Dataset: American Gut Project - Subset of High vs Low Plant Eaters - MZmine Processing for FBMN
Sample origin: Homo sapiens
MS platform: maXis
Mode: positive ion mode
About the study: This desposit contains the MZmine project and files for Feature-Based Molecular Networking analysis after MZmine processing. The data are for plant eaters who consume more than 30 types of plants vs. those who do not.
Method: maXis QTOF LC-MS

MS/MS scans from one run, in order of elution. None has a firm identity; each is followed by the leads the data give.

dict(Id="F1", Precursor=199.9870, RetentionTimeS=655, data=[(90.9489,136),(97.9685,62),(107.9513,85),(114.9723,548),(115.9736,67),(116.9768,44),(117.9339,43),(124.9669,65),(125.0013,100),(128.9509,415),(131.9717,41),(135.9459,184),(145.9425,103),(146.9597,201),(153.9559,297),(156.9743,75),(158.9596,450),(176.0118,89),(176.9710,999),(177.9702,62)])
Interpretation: Likely inorganic or metal-containing ion. Confidence 0.80.

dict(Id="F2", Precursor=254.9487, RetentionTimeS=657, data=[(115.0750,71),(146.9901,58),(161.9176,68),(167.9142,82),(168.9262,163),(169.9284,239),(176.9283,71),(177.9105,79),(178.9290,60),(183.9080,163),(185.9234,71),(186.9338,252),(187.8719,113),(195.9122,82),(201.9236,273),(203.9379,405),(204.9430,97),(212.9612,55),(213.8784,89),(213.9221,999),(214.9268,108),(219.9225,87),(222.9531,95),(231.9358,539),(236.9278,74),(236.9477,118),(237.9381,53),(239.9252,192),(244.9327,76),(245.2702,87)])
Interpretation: Likely inorganic or metal-containing ion. Confidence 0.80.

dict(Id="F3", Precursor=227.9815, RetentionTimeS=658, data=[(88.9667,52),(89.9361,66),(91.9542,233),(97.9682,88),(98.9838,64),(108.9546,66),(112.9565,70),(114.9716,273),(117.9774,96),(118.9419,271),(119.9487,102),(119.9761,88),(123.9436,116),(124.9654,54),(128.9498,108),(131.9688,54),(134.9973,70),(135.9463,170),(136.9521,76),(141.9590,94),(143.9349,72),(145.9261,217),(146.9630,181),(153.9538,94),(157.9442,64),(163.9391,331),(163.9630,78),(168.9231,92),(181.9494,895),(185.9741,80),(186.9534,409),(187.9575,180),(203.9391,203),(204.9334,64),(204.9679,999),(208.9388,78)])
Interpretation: Likely inorganic or metal-containing ion. Confidence 0.80.

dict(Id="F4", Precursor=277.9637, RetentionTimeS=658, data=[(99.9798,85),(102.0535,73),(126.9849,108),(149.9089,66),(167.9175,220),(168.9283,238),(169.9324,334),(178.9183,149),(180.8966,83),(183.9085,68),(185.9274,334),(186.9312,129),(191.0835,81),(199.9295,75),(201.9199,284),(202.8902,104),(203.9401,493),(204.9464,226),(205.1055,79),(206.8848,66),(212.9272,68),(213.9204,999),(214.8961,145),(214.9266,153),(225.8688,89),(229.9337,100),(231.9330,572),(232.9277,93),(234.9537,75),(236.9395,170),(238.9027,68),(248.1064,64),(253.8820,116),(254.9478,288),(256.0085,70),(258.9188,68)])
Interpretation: Likely inorganic or metal-containing ion. Confidence 0.80.

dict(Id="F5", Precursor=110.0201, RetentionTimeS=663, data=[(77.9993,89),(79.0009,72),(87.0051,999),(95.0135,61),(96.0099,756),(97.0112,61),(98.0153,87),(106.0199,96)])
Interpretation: Likely magnesium adduct ion: MgC2H4N3O+. A better scan would help confirm this. Confidence 0.90.

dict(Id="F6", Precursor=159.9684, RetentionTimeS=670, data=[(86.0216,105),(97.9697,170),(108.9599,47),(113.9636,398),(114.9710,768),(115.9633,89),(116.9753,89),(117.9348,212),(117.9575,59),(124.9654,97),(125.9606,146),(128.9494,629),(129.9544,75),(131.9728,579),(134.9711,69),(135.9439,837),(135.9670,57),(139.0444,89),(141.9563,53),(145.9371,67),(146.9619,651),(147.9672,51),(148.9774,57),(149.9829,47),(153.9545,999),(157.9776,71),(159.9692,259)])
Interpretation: Likely inorganic or metal-containing ion. Confidence 0.80.

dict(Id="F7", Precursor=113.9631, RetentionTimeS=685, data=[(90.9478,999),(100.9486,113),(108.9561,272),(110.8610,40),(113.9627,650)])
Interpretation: Likely iron adduct ion: FeC2H4NO+. A better scan would help confirm this. Confidence 0.95.

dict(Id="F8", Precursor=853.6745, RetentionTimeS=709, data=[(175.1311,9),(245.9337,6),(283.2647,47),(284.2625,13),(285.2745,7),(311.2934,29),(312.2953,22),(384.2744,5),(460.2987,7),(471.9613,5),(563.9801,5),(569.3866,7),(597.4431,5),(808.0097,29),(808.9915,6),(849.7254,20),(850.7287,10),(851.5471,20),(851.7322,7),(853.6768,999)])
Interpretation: Composition C48H94NaO10+; not identified further. Another ion of the same compound would help confirm this.

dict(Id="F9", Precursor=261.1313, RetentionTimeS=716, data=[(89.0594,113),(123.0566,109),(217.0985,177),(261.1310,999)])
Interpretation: Tentative composition C10H22NaO6+.

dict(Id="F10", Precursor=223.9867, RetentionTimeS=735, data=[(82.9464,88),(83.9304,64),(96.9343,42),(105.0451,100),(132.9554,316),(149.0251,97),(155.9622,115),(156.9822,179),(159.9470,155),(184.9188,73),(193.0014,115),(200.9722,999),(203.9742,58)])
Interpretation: Likely inorganic or metal-containing ion. Confidence 0.65.

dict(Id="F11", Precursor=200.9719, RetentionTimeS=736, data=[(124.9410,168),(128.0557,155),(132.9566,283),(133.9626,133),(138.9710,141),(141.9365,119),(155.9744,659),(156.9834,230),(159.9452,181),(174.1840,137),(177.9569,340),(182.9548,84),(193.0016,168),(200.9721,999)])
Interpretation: Likely inorganic or metal-containing ion. Confidence 0.80.

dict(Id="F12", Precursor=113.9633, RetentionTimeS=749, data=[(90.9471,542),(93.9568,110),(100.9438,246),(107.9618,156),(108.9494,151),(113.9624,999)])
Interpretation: Likely inorganic or metal-containing ion. Confidence 0.65.

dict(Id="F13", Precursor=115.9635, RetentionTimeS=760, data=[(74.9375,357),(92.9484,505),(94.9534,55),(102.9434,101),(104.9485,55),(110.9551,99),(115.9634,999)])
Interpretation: Likely inorganic or metal-containing ion. Confidence 0.80.

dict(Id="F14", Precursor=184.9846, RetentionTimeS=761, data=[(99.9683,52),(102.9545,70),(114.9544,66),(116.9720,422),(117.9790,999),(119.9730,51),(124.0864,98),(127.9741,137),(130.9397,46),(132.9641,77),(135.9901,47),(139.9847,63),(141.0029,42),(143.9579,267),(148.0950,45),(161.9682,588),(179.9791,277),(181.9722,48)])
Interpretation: Likely inorganic or metal-containing ion. Confidence 0.80.

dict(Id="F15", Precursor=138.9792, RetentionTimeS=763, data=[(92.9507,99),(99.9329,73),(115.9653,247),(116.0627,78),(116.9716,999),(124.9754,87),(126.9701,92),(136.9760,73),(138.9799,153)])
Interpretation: Likely inorganic or metal-containing ion. Confidence 0.80.

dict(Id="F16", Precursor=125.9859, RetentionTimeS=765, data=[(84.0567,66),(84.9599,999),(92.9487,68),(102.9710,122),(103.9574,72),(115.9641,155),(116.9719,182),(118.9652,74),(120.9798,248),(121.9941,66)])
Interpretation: Likely inorganic or metal-containing ion. Confidence 0.80.
